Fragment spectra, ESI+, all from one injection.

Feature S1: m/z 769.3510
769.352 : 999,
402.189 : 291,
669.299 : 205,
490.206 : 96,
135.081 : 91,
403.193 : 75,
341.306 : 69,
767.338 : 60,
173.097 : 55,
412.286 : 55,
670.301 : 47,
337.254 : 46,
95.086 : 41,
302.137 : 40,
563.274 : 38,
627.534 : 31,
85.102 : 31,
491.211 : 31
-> Small ions: 135.081 C9H11O+, 95.086 C7H11+, 85.102 C6H13+. Elutes at 612 s.

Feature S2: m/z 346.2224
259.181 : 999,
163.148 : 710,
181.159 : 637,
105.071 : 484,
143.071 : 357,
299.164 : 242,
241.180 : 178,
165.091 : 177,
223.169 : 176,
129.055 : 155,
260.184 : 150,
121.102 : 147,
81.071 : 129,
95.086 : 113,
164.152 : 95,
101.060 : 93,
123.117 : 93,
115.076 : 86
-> Ion formula probably C17H32NO6+. This scan alone may not settle the call. Elutes at 617 s.
Assigned peaks: 223.169: C14H23O2+; 181.159: C12H21O+; 165.091: C10H13O2+; 163.148: C12H19+; 129.055: C6H9O3+; 123.117: C9H15+; 121.102: C9H13+; 115.076: C6H11O2+; 105.071: C8H9+; 101.060: C5H9O2+; 95.086: C7H11+; 81.071: C6H9+

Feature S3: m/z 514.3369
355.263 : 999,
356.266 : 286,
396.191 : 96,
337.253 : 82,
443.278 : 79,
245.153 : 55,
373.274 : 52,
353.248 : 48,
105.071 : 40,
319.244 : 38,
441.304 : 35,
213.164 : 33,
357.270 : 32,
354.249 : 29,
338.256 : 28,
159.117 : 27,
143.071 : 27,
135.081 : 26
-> C27H48NO8+; most likely C27H44O8 as [M+NH4]+. No structure assigned. Class: Steroids and steroid derivatives. Elutes at 618 s.
Structure candidates for C27H44O8 [M+NH4]+, most likely first: CC(CCC(=O)OC(=O)C(O)CO)C1CCC2C3C(O)CC4CC(O)CCC4(C)C3CC(O)C12C (9%); CC(CCC(=O)O)C1CCC2C3C(O)CC4CC(OC(=O)OCCO)CCC4(C)C3CC(O)C12C (in silico) (4%); not listed (87%)
Assigned peaks: 373.274: C24H37O3+; 355.263: C24H35O2+; 353.248: C24H33O2+; 337.253: C24H33O+; 245.153: C16H21O2+; 105.071: C8H9+

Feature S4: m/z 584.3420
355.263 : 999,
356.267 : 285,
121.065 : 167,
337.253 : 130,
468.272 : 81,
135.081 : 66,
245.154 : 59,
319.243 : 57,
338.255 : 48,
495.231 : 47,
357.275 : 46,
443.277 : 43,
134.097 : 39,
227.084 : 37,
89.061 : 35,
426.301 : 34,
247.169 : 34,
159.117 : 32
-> Ion formula probably C30H50NO10+. Elutes at 621 s.
Assigned peaks: 355.263: C24H35O2+; 319.243: C24H31+; 245.154: C16H21O2+; 135.081: C9H11O+; 121.065: C8H9O+

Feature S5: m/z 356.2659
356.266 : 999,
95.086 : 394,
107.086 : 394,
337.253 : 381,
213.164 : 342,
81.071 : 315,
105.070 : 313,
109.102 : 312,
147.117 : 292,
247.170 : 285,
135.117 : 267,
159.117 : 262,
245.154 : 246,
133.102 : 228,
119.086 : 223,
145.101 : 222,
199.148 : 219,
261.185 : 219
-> Small ions: 159.117 C12H15+, 147.117 C11H15+, 145.101 C11H13+, 135.117 C10H15+, 133.102 C10H13+, 119.086 C9H11+, 109.102 C8H13+, 107.086 C8H11+, 105.070 C8H9+, 95.086 C7H11+, 81.071 C6H9+. Elutes at 622 s.

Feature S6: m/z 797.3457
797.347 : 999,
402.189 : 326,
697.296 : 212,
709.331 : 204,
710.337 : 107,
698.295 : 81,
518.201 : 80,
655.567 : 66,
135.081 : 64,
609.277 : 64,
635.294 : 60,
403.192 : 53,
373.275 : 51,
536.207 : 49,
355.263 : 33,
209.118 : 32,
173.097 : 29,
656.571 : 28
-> Mass differences fit C6H10O5 to 635.294. Small ions: 135.081 C9H11O+. Elutes at 622 s.

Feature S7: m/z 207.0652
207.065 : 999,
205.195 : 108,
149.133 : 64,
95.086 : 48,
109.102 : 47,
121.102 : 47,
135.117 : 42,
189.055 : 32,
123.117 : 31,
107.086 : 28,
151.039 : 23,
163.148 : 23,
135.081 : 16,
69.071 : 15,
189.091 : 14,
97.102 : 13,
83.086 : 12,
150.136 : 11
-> Mass differences fit H2O to 189.055. Small ions: 135.081 C9H11O+, 107.086 C8H11+, 95.086 C7H11+, 83.086 C6H11+. Elutes at 622 s.

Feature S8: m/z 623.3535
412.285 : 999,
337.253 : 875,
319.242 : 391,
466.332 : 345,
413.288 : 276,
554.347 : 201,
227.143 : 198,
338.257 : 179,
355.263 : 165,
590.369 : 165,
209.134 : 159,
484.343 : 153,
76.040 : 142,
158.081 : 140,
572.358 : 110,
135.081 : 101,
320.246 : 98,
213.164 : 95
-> Small ions: 135.081 C9H11O+, 76.040 C2H6NO2+. Candidate ion formulas, none certain: C32H51N2O10+ (score 0.20, explains 92%). Elutes at 624 s.

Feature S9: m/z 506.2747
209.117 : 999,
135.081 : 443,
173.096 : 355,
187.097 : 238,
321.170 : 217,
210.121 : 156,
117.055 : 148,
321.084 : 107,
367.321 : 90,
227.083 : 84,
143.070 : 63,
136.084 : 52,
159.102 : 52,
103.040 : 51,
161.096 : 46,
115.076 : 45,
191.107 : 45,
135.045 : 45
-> Small ions: 135.081 C9H11O+, 117.055 C5H9O3+, 103.040 C4H7O3+. Elutes at 624 s.

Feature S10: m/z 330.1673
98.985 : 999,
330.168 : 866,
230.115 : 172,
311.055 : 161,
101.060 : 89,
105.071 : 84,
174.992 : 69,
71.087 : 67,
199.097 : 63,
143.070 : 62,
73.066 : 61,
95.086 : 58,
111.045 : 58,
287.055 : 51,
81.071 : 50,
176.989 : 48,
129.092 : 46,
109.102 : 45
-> C17H25NNaO4+; most likely C17H25NO4 as [M+Na]+. No structure assigned. Class: Carboxylic acids and derivatives. This ion alone may not settle the call. Elutes at 625 s.
Assigned peaks: 330.168: C17H25NNaO4+ (precursor); 230.115: C12H17NNaO2+; 199.097: C10H15O4+; 129.092: C7H13O2+; 111.045: C6H7O2+; 109.102: C8H13+; 105.071: C8H9+; 101.060: C5H9O2+; 95.086: C7H11+; 81.071: C6H9+; 73.066: C4H9O+; 71.087: C5H11+

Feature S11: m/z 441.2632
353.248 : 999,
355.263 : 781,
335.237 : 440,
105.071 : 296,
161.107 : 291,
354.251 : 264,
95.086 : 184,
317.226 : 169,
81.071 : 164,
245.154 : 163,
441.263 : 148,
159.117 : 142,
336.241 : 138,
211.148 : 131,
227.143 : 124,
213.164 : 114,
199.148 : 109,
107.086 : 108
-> Ion formula probably C27H37O5+. Elutes at 626 s.
Assigned peaks: 441.263: C27H37O5+ (precursor); 355.263: C24H35O2+ loss of C3H2O3; 353.248: C24H33O2+ loss of C3H4O3; 335.237: C24H31O+; 317.226: C24H29+; 245.154: C16H21O2+; 227.143: C16H19O+; 213.164: C16H21+; 211.148: C16H19+; 199.148: C15H19+; 159.117: C12H15+; 107.086: C8H11+; 105.071: C8H9+; 95.086: C7H11+; 81.071: C6H9+

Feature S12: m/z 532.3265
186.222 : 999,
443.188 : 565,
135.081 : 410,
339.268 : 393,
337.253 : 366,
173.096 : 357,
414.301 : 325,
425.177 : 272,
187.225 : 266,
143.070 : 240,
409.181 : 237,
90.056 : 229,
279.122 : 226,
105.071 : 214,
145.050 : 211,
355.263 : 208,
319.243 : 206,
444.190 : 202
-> Ion formula probably C30H46NO7+. Elutes at 627 s.
Assigned peaks: 414.301: C26H40NO3+; 355.263: C24H35O2+; 339.268: C24H35O+; 337.253: C24H33O+; 319.243: C24H31+; 186.222: C12H28N+; 173.096: C12H13O+; 145.050: C6H9O4+; 135.081: C9H11O+; 105.071: C8H9+; 90.056: C3H8NO2+

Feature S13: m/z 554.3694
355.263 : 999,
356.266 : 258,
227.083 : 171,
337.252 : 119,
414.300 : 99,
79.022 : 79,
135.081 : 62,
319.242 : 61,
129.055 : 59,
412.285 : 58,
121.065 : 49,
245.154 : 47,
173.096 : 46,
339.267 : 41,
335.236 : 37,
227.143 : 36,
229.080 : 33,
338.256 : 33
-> Small ions: 135.081 C9H11O+, 129.055 C6H9O3+. Elutes at 627 s.

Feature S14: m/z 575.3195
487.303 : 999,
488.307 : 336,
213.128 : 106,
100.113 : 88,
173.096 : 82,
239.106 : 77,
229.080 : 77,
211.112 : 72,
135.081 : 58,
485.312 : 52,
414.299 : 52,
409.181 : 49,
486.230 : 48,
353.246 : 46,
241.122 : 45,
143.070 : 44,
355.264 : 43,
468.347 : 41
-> Small ions: 135.081 C9H11O+, 100.113 C6H14N+. Elutes at 628 s.

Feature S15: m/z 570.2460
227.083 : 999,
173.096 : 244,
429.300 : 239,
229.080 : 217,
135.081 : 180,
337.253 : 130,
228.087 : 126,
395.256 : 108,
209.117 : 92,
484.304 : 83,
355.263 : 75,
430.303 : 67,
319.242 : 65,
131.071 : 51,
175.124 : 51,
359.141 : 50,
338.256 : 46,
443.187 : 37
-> Small ions: 135.081 C9H11O+, 131.071 C6H11O3+. Elutes at 629 s.

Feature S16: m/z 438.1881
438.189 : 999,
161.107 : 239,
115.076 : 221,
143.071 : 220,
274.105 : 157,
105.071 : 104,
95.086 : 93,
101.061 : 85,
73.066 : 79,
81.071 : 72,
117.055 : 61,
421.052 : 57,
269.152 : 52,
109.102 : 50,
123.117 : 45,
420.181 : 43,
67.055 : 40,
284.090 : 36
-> C23H29NNaO6+; most likely C23H29NO6 as [M+Na]+. No structure assigned. This scan alone may not settle the call. Elutes at 631 s.
Structure candidates for C23H29NO6 [M+Na]+, most likely first: CC=C(C=C(C)C=C(C)C=CC=C(C)C(=O)C1C(=O)NC2(O)CCOC12)C(=O)OC (32%); not listed (68%)
Assigned peaks: 438.189: C23H29NNaO6+ (precursor); 420.181: C23H27NNaO5+ loss of H2O; 284.090: C14H15NNaO4+; 274.105: C13H17NNaO4+; 269.152: C16H22NaO2+; 123.117: C9H15+; 117.055: C5H9O3+; 115.076: C6H11O2+; 109.102: C8H13+; 105.071: C8H9+; 101.061: C5H9O2+; 95.086: C7H11+; 81.071: C6H9+; 73.066: C4H9O+; 67.055: C5H7+

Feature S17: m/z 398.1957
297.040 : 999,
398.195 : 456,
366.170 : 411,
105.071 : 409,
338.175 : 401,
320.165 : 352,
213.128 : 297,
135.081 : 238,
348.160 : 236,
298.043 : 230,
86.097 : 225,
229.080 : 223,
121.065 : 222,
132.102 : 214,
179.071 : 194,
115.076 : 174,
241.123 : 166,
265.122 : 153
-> Ion formula probably C23H28NO5+. Elutes at 631 s.
Structure candidates for C23H27NO5 [M+H]+, most likely first: Daphnicyclidin F, COC(=O)C1=C2CCOC3=C2C2=C1C(=O)C1(O)CC4N(CC1C)CC(CC3)C24C (8%); COC(=O)C1=C2CCOC3=C2C2=C1C(=O)C(O)C1C(C)CN4CC(CC3)C2(C)C14 (3%); not listed (89%)
Assigned peaks: 398.195: C23H28NO5+ (precursor); 366.170: C22H24NO4+ loss of CH4O; 348.160: C22H22NO3+ loss of CH6O2; 338.175: C21H24NO3+ loss of C2H4O2; 320.165: C21H22NO2+ loss of C2H6O3; 241.123: C16H17O2+; 213.128: C15H17O+; 179.071: C10H11O3+; 135.081: C9H11O+; 132.102: C6H14NO2+; 121.065: C8H9O+; 115.076: C6H11O2+; 105.071: C8H9+; 86.097: C5H12N+

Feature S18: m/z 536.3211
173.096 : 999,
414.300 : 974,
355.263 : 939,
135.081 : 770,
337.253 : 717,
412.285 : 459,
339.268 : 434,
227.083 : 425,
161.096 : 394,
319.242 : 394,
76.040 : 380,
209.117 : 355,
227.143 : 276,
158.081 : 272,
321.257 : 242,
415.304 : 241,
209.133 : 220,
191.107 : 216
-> Small ions: 135.081 C9H11O+. Elutes at 633 s.

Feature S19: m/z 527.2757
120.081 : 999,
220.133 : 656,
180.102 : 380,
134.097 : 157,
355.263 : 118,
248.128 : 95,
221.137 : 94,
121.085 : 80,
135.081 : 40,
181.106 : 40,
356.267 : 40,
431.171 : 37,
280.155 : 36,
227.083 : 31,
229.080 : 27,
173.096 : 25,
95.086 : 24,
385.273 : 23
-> Small ions: 134.097 C9H12N+, 120.081 C8H10N+. Elutes at 634 s.

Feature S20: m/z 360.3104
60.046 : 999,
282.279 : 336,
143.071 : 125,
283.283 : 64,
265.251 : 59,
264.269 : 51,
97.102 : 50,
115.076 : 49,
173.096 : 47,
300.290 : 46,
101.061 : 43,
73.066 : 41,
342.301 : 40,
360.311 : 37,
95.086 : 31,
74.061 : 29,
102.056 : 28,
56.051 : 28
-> Probably Cer 20:0;O3, C20H41NO4, as [M+H]+. Elutes at 635 s.
Assigned peaks: 360.311: C20H42NO4+ (precursor); 300.290: C18H38NO2+ loss of C2H4O2; 282.279: C18H36NO+ loss of C2H6O3; 264.269: C18H34N+ loss of C2H8O4; 115.076: C6H11O2+; 101.061: C5H9O2+; 97.102: C7H13+; 73.066: C4H9O+; 60.046: C2H6NO+

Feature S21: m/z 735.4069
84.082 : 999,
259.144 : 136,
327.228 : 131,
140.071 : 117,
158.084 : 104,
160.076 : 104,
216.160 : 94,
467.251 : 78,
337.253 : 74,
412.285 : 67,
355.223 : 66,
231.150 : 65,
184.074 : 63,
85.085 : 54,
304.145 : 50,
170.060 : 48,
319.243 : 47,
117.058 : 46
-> Small ions: 140.071 C7H10NO2+, 84.082 C5H10N+. Elutes at 637 s.

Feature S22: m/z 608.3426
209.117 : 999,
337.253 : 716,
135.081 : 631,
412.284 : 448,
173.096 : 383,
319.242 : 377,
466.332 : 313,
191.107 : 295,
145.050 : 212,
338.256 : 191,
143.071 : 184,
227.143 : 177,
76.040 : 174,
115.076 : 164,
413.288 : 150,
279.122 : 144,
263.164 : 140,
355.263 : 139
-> Small ions: 135.081 C9H11O+, 115.076 C6H11O2+, 76.040 C2H6NO2+. Elutes at 637 s.

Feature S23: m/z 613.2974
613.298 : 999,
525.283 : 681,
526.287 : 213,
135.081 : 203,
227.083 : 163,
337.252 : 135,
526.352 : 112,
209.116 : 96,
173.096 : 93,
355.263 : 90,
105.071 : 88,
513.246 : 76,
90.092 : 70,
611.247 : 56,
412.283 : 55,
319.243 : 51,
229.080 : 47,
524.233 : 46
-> Small ions: 135.081 C9H11O+, 105.071 C8H9+, 90.092 C4H12NO+. Elutes at 638 s.

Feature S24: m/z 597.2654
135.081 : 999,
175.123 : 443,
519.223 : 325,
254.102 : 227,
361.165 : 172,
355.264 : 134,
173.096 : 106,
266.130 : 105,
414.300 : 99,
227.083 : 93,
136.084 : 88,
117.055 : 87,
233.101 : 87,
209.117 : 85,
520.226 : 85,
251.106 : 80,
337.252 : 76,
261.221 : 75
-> Small ions: 135.081 C9H11O+, 117.055 C5H9O3+. Elutes at 638 s.

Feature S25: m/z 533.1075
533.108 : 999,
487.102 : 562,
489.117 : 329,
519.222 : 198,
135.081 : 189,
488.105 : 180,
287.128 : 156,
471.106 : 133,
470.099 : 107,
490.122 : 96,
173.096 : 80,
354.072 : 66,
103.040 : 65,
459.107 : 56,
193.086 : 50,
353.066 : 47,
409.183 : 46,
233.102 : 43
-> Ion formula probably C28H21O11+. Elutes at 638 s.

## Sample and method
Organism or sample type: Fusarium fujikuroi
Acquired on: Q Exactive
Study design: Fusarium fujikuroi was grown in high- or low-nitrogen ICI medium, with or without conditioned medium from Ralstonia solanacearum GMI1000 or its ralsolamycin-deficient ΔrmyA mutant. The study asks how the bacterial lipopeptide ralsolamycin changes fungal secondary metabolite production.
Treatment: conditioned medium of R. solanacearum GMI1000 (ralsolamycin producer)
Material: culture extract
Medium: high-nitrogen ICI medium (60 mM NH4NO3)
Study: Fusarium
